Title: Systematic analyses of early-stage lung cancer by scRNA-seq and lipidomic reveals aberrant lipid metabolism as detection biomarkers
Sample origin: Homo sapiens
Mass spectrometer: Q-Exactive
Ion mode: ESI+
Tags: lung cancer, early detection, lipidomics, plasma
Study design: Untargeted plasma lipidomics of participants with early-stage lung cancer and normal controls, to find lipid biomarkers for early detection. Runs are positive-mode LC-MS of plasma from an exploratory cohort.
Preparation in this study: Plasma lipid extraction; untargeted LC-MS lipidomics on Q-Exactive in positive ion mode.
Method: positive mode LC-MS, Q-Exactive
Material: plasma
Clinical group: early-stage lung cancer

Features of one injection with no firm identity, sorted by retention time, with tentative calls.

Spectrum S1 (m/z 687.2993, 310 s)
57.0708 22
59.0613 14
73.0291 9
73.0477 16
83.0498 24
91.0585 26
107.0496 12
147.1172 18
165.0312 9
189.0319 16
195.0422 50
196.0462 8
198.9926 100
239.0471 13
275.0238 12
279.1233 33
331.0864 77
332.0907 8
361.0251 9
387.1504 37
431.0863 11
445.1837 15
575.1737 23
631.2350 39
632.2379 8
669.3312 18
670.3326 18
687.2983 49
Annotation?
Fragments with one fitting formula: 147.1172 C11H15+, 73.0291 C3H5O2+, 59.0613 C2H7N2+, 57.0708 C4H9+.

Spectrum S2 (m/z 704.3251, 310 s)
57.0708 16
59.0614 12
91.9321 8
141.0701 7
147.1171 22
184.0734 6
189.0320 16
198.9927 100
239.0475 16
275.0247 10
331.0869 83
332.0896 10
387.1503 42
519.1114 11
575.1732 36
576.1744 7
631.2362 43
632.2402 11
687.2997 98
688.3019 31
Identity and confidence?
Neutral losses: NH3 to 687.2997. Formula candidates: C38H44F2N5O6+ 0.84. Assuming C38H44F2N5O6+: fragments: 687.2997 C38H41F2N4O6+, 631.2362 C34H33F2N4O6+, 575.1732 C30H25F2N4O6+, 519.1114 C26H17F2N4O6+, 147.1171 C11H15+, 141.0701 C11H9+, 59.0614 C2H7N2+, 57.0708 C4H9+.

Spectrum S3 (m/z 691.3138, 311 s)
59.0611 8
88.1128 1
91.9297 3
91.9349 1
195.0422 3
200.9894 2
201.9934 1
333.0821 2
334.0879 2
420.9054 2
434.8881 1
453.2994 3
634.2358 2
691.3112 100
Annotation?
Tentative composition C34H54NaO9P2+. This ion alone may not settle the call.
